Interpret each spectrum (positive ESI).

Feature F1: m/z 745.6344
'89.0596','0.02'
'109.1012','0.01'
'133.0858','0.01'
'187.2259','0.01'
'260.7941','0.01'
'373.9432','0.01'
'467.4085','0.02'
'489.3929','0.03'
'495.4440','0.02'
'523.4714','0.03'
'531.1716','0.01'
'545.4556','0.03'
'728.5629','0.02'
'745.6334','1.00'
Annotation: Ion formula C45H86NaO6+; adduct and structure open. This scan alone may not settle the call. Retention time: 11.4 min. Collision energy 35.

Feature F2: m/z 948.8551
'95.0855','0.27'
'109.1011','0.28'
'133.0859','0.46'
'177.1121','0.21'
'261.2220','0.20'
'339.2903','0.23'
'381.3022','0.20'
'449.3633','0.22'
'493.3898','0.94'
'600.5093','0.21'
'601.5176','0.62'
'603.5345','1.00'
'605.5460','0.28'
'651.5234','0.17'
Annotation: Best ion formula, uncertain: C59H114NO7+. Retention time: 11.5 min. Collision energy 35.
Peak formulas, by exact mass: 95.0855: C7H11+; 109.1011: C8H13+; 261.2220: C18H29O+; 339.2903: C21H39O3+; 381.3022: C26H39NO+•; 449.3633: C28H49O4+; 493.3898: C30H53O5+; 603.5345: C39H71O4+

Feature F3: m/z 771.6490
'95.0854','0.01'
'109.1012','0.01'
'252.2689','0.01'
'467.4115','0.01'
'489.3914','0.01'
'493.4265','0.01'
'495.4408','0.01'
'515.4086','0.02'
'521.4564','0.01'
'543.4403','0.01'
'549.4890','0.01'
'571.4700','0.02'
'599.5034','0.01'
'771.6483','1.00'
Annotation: Likely formula C47H88O6 ([M+Na]+, ion C47H88NaO6+). Likely class: Glycerolipids. (p = 0.89). Retention time: 11.5 min. Collision energy 35.
Peak formulas, by exact mass: 95.0854: C7H11+; 109.1012: C8H13+; 467.4115: C29H55O4+; 489.3914: C29H54NaO4+; 493.4265: C31H57O4+; 495.4408: C31H59O4+; 515.4086: C31H56NaO4+; 521.4564: C33H61O4+; 543.4403: C33H60NaO4+; 549.4890: C35H65O4+; 571.4700: C35H64NaO4+; 599.5034: C37H68NaO4+; 771.6483: precursor

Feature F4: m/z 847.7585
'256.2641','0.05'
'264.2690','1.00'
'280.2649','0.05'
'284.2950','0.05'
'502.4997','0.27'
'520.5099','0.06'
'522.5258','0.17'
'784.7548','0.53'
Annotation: Best ion formula, uncertain: C53H100NO6+. The selected precursor is its M+1 isotope peak. (p = 0.78) The spectrum may be mixed. Retention time: 11.4 min. Collision energy 35.

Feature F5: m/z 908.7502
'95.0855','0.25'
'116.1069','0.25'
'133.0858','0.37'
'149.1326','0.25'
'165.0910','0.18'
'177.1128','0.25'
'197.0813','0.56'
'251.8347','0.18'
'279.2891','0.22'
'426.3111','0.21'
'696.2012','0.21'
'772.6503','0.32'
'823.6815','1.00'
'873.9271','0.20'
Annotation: Small ions: 149.1326 C11H17+, 116.1069 C6H14NO+, 95.0855 C7H11+. Formula: undetermined. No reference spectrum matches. Retention time: 11.5 min. Collision energy 35.

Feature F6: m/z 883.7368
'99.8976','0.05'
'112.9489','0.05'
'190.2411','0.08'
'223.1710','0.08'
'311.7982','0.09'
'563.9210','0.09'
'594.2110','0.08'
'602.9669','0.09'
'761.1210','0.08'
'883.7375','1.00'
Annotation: Best ion formula, uncertain: C54H100NaO7+. This ion alone may not settle the call. Retention time: 11.3 min. Collision energy 35.

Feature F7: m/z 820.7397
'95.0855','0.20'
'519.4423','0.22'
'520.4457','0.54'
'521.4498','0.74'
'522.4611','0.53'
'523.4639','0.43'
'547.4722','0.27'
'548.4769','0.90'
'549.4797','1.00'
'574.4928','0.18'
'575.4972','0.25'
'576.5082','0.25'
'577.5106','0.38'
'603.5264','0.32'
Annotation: Ion formula C51H98NO6+; adduct and structure open. This scan alone may not settle the call. Retention time: 11.5 min. Collision energy 35.

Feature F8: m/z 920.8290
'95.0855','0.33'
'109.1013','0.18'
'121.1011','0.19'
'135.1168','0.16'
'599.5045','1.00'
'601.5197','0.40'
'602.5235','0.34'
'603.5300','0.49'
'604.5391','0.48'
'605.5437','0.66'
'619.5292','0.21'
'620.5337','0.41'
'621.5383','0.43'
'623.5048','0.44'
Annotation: Ion formula C57H110NO7+; adduct and structure open. This scan alone may not settle the call. Retention time: 11.5 min. Collision energy 35.

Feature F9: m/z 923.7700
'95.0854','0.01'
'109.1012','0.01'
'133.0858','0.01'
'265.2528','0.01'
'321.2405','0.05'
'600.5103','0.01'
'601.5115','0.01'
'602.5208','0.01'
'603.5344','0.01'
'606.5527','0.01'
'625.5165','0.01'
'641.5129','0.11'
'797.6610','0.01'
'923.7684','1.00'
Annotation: Best ion formula, uncertain: C57H104NaO7+. Retention time: 11.5 min. Collision energy 35.
Peak formulas, by exact mass: 95.0854: C7H11+; 109.1012: C8H13+; 265.2528: C18H33O+; 321.2405: C18H34NaO3+; 625.5165: C39H70NaO4+; 797.6610: C49H90NaO6+; 923.7684: precursor

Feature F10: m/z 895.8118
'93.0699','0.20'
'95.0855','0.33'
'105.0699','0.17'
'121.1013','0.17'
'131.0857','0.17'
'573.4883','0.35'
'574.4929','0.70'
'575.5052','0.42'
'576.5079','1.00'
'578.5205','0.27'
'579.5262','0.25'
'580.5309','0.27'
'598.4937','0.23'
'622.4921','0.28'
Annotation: Small ions: 131.0857 C10H11+, 121.1013 C9H13+, 105.0699 C8H9+, 95.0855 C7H11+, 93.0699 C7H9+. Formula: undetermined. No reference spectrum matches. The spectrum may be mixed. Retention time: 11.5 min. Collision energy 35.

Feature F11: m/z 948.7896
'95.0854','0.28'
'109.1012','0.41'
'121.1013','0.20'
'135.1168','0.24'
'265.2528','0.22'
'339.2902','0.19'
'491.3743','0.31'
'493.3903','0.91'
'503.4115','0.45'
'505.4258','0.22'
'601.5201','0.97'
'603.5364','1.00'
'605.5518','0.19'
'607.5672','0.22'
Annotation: Best ion formula, uncertain: C61H104NO6+. Retention time: 11.4 min. Collision energy 35.

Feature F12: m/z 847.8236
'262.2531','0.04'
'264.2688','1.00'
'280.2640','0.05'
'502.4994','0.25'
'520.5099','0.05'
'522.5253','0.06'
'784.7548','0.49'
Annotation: Best ion formula, uncertain: C54H107N2O4+. (p = 0.65). Retention time: 11.4 min. Collision energy 35.
Ranked candidates for C54H103NO4 [M+NH4]+: CCCCCCCCC=CCCCCCCCCCC(=O)OCC(NC(=O)CCCCCCCCCCCCCCC)C(O)C=CCCCCCCCCCCCCC (in silico), p=0.18; other, p=0.82
Peak formulas, by exact mass: 262.2531: C18H32N+; 264.2688: C18H34N+; 280.2640: C18H34NO+; 502.4994: C34H64NO+; 520.5099: C34H66NO2+; 522.5253: C34H68NO2+; 784.7548: C52H98NO3+ (C2H9NO lost)

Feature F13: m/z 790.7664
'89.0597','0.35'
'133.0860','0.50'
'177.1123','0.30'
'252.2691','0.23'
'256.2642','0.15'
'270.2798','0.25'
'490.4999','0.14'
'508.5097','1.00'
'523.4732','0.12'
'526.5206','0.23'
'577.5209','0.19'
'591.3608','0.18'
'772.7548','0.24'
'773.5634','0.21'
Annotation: Small ions: 89.0597 C4H9O2+. Commonly read as 89.0597 (polyethylene glycol unit), though other structures fit. Formula: undetermined. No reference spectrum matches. The spectrum may be mixed. Retention time: 11.4 min. Collision energy 35.

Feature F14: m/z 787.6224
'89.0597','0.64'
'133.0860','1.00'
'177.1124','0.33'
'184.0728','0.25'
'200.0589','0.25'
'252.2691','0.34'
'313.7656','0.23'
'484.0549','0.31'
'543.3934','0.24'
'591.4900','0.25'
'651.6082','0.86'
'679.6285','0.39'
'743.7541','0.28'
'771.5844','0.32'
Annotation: Ion formula C47H88KO6+; adduct and structure open. This ion alone may not settle the call. Retention time: 11.4 min. Collision energy 35.

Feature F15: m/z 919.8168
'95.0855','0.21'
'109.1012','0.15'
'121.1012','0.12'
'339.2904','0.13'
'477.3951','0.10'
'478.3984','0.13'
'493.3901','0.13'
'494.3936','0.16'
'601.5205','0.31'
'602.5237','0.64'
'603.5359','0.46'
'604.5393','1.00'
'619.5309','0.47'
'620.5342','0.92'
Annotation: Best ion formula, uncertain: C57H108NO7+. The selected precursor is its M+1 isotope peak. Retention time: 11.5 min. Collision energy 35.

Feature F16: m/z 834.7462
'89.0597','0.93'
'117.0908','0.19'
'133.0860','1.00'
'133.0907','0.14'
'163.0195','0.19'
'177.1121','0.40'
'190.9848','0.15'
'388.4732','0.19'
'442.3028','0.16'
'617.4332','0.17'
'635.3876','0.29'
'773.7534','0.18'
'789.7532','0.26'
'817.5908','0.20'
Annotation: Best ion formula, uncertain: C52H98NO6+. The spectrum may be mixed. Retention time: 11.4 min. Collision energy 35.

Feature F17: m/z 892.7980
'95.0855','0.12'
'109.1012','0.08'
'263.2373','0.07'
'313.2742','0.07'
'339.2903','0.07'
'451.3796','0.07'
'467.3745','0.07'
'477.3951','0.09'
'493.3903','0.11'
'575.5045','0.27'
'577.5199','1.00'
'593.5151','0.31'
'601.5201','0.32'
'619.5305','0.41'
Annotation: Likely formula C55H102O7 ([M+NH4]+, ion C55H106NO7+). Likely class: Glycerolipids. (p = 0.96). Retention time: 11.5 min. Collision energy 35.
Peak formulas, by exact mass: 95.0855: C7H11+; 109.1012: C8H13+; 263.2373: C18H31O+; 313.2742: C19H37O3+; 339.2903: C21H39O3+; 451.3796: C28H51O4+; 467.3745: C28H51O5+; 477.3951: C30H53O4+; 493.3903: C30H53O5+; 575.5045: C37H67O4+; 577.5199: C37H69O4+; 593.5151: C37H69O5+; 619.5305: C39H71O5+

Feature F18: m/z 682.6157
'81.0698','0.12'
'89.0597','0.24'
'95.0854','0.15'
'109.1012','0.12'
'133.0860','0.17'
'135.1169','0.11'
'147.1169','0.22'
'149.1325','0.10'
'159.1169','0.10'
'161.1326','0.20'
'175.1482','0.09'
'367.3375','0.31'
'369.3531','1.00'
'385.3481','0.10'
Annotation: Likely the lipid CE 18:2;O (C45H76O3, [M+NH4]+). (p = 0.85) The spectrum may be mixed. Retention time: 11.3 min. Collision energy 35.
Peak formulas, by exact mass: 81.0698: C6H9+; 95.0854: C7H11+; 109.1012: C8H13+; 135.1169: C10H15+; 147.1169: C11H15+; 149.1325: C11H17+; 159.1169: C12H15+; 161.1326: C12H17+; 175.1482: C13H19+; 367.3375: C27H43+; 369.3531: C27H45+; 385.3481: C27H45O+

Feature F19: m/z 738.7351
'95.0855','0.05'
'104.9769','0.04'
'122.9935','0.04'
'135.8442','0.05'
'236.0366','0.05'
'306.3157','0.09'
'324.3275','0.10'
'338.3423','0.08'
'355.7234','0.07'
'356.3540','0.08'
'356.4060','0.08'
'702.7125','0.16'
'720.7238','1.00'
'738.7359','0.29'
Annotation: Tentatively the lipid Cer 47:0;O3 (C47H95NO4, [M+H]+). (p = 0.58). Retention time: 11.4 min. Collision energy 35.
Peak formulas, by exact mass: 95.0855: C7H11+; 306.3157: C21H40N+; 324.3275: C21H42NO+; 338.3423: C22H44NO+; 702.7125: C47H92NO2+ (2 H2O lost); 720.7238: C47H94NO3+ (H2O lost); 738.7359: precursor

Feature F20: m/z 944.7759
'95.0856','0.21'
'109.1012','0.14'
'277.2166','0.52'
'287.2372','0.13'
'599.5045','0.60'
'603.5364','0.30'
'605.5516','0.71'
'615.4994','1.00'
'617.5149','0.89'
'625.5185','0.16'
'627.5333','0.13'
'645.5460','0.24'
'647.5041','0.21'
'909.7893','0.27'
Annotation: Best ion formula, uncertain: C61H102NO6+. The spectrum may be mixed. Retention time: 11.3 min. Collision energy 35.
Peak formulas, by exact mass: 95.0856: C7H11+; 109.1012: C8H13+; 277.2166: C18H29O2+; 287.2372: C20H31O+; 599.5045: C39H67O4+; 603.5364: C39H71O4+; 605.5516: C39H73O4+; 615.4994: C39H67O5+; 617.5149: C39H69O5+; 625.5185: C41H69O4+; 627.5333: C41H71O4+; 645.5460: C41H73O5+; 647.5041: C43H67O4+

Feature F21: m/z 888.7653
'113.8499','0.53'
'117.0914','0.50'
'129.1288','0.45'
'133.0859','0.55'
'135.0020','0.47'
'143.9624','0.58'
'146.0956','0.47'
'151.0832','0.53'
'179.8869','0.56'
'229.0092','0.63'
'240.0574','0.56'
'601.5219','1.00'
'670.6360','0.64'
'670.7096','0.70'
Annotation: Ion formula C55H102NO7+; adduct and structure open. This scan alone may not settle the call. Retention time: 11.5 min. Collision energy 35.

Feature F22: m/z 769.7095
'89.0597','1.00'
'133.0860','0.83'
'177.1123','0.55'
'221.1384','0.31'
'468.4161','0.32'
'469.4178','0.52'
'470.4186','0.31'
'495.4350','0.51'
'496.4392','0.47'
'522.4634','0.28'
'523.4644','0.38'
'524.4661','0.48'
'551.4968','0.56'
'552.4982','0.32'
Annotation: Small ions: 89.0597 C4H9O2+. Commonly read as 89.0597 (polyethylene glycol unit), though other structures fit. Formula: undetermined. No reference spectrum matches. The spectrum may be mixed. Retention time: 11.5 min. Collision energy 35.

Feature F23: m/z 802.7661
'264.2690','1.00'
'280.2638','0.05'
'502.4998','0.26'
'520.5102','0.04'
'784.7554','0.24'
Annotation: Likely formula C52H99NO4 ([M+H]+, ion C52H100NO4+). Likely class: Fatty Acyls. (p = 0.89). Retention time: 11.4 min. Collision energy 35.
Ranked candidates for C52H99NO4 [M+H]+: CCCCCCCCC=CCCCCCCCC(=O)OCC(NC(=O)CCCCCCCCCCCCCCC)C(O)C=CCCCCCCCCCCCCC, p=0.45; CCCCCCCCC=CCCCCCCCC(=O)NC(COC(=O)CCCCCCCCCCCCCCC)C(O)C=CCCCCCCCCCCCCC, p=0.07; other, p=0.48
Peak formulas, by exact mass: 264.2690: C18H34N+; 280.2638: C18H34NO+; 502.4998: C34H64NO+; 520.5102: C34H66NO2+; 784.7554: C52H98NO3+ (H2O lost)

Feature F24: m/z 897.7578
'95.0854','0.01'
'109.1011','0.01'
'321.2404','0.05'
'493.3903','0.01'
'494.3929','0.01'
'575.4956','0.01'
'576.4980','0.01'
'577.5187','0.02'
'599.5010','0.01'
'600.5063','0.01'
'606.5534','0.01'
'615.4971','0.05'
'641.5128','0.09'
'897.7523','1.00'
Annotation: Best ion formula, uncertain: C55H102NaO7+. Retention time: 11.5 min. Collision energy 35.
Peak formulas, by exact mass: 95.0854: C7H11+; 109.1011: C8H13+; 321.2404: C18H34NaO3+; 493.3903: C30H53O5+; 599.5010: C37H68NaO4+; 641.5128: C39H70NaO5+; 897.7523: precursor

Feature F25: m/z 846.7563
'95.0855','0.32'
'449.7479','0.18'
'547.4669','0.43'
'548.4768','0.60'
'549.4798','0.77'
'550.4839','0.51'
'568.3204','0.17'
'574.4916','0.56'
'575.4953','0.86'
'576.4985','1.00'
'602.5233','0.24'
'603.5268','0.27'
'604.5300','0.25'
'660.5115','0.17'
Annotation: Ion formula C53H100NO6+; adduct and structure open. Retention time: 11.5 min. Collision energy 35.

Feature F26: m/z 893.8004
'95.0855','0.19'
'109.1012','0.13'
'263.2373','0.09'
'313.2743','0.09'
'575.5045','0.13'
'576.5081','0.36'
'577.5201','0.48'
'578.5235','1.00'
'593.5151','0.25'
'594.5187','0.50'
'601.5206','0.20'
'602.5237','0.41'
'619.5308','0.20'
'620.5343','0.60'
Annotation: Ion formula C55H106NO7+; adduct and structure open. The selected precursor is its M+1 isotope peak. Retention time: 11.4 min. Collision energy 35.

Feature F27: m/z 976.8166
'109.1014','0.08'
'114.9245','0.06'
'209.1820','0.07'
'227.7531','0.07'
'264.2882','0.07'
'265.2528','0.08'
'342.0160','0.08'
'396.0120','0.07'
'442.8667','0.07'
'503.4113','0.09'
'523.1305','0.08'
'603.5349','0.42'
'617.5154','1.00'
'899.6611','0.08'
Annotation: Small ions: 109.1014 C8H13+. Formula: undetermined. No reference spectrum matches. Retention time: 11.4 min. Collision energy 35.

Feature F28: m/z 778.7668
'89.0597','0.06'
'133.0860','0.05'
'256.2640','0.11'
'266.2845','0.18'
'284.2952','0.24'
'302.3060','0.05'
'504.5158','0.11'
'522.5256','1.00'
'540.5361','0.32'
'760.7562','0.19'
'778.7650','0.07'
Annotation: Likely formula C50H99NO4 ([M+H]+, ion C50H100NO4+). Likely class: Fatty Acyls. (p = 0.82). Retention time: 11.6 min. Collision energy 35.
Ranked candidates for C50H99NO4 [M+H]+: CCCCCCCCCCCCCCCC(=O)NC(COC(=O)CCCCCCCCCCCCCCC)C(O)CCCCCCCCCCCCCCC (in silico), p=0.20; other, p=0.80
Peak formulas, by exact mass: 256.2640: C16H34NO+; 266.2845: C18H36N+; 284.2952: C18H38NO+; 302.3060: C18H40NO2+; 504.5158: C34H66NO+; 522.5256: C34H68NO2+; 540.5361: C34H70NO3+; 760.7562: C50H98NO3+ (H2O lost); 778.7650: precursor

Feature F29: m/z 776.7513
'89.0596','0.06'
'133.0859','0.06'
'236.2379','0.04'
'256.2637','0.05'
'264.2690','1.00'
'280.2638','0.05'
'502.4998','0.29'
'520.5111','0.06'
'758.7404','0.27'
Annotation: Tentatively CCCCCCCCCCCCCC=CC(O)C(COC(=O)CCCCCCCCCCCCCCC)NC(=O)CCCCCCCCCCCCCCC or a related isomer (C50H97NO4, [M+H]+). Likely class: Fatty Acyls. (p = 0.53). Retention time: 11.3 min. Collision energy 35.
Ranked candidates for C50H97NO4 [M+H]+: CCCCCCCCCCCCCC=CC(O)C(COC(=O)CCCCCCCCCCCCCCC)NC(=O)CCCCCCCCCCCCCCC, p=0.53; CCCCCCCCCCCCCC=CC(O)C(CO)N(C(=O)CCCCCCCCCCCCCCC)C(=O)CCCCCCCCCCCCCCC, p=0.04; other, p=0.43
Peak formulas, by exact mass: 236.2379: C16H30N+; 256.2637: C16H34NO+; 264.2690: C18H34N+; 280.2638: C18H34NO+; 502.4998: C34H64NO+; 520.5111: C34H66NO2+; 758.7404: C50H96NO3+ (H2O lost)

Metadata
Source: Homo sapiens
MS platform: Obitrap ID-X Tribrid
Study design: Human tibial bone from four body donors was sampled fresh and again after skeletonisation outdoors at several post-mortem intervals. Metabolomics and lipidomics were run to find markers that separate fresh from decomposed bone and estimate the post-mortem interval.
Clinical group: deceased body donor
Material: tibial bone
Method: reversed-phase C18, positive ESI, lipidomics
Decomposition stage: Fresh
Time: 2-10 days (fresh, pre-placement)
Data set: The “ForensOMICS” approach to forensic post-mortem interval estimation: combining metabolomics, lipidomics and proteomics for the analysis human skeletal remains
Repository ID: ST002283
